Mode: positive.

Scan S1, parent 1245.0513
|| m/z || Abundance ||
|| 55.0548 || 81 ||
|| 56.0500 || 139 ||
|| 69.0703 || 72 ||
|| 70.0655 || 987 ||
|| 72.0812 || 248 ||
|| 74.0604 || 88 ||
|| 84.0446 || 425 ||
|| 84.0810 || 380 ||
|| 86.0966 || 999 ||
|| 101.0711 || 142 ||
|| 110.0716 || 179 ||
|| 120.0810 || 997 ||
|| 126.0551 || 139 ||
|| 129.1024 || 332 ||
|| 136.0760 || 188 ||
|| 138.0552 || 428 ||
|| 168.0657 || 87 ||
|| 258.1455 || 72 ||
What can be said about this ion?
Small ions: 168.0657 C8H10NO3+, 138.0552 C7H8NO2+, 136.0760 C8H10NO+, 129.1024 C6H13N2O+, 126.0551 C6H8NO2+, 120.0810 C8H10N+, 110.0716 C5H8N3+, 101.0711 C4H9N2O+, 86.0966 C5H12N+, 84.0810 C5H10N+, 84.0446 C4H6NO+, 74.0604 C3H8NO+, 72.0812 C4H10N+, 70.0655 C4H8N+, 69.0703 C5H9+, 56.0500 C3H6N+. Formula: undetermined. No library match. Eluted at 4.0 min.

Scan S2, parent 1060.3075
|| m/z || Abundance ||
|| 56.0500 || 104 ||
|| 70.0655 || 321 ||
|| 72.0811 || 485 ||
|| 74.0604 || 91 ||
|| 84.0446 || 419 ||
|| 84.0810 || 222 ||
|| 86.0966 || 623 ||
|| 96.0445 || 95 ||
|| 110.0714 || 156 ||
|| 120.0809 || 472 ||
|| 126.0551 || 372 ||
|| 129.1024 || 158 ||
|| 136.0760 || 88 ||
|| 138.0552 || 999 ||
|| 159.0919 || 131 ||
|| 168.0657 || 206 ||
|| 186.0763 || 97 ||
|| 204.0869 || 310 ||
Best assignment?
Small ions: 168.0657 C8H10NO3+, 159.0919 C10H11N2+, 138.0552 C7H8NO2+, 136.0760 C8H10NO+, 129.1024 C6H13N2O+, 126.0551 C6H8NO2+, 120.0809 C8H10N+, 110.0714 C5H8N3+, 96.0445 C5H6NO+, 86.0966 C5H12N+, 84.0810 C5H10N+, 84.0446 C4H6NO+, 74.0604 C3H8NO+, 72.0811 C4H10N+, 70.0655 C4H8N+, 56.0500 C3H6N+. Formula: undetermined. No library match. Eluted at 4.1 min.

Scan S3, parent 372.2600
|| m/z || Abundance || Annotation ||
|| 59.0497 || 115 || C3H7O+ ||
|| 78.9232 || 83 ||  ||
|| 89.0599 || 999 || C4H9O2+ ||
|| 90.9768 || 325 ||  ||
|| 98.9619 || 70 ||  ||
|| 105.0338 || 92 || C7H5O+ ||
|| 133.0862 || 585 || C6H13O3+ ||
|| 141.0235 || 89 ||  ||
|| 158.9643 || 88 ||  ||
|| 163.0754 || 213 || C10H11O2+ ||
|| 177.1122 || 113 || C8H17O4+ loss of C8H21NO4 ||
|| 193.8991 || 82 ||  ||
|| 198.7825 || 73 ||  ||
|| 224.8367 || 86 ||  ||
|| 245.0275 || 85 ||  ||
|| 252.9713 || 83 ||  ||
|| 340.6864 || 96 ||  ||
What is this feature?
C16H38NO8+; most likely C16H34O8 as [M+NH4]+. No structure assigned. Class: Organooxygen compounds. A better scan would help confirm this. Eluted at 2.5 min.
Chance of each structure for C16H34O8 [M+NH4]+: COCCOCCOCCOCCOCCOCCOCCOC (0.13); none of these (0.87)

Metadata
Organism: Mus musculus
Instrument: Q Exactive
Study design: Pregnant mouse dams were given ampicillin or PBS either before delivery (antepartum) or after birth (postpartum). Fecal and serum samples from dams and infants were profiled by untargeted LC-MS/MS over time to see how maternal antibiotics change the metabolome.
Material: serum
Method: C18 positive mode DDA Q Exactive
Project: Maternal Infant Mouse Antibiotics
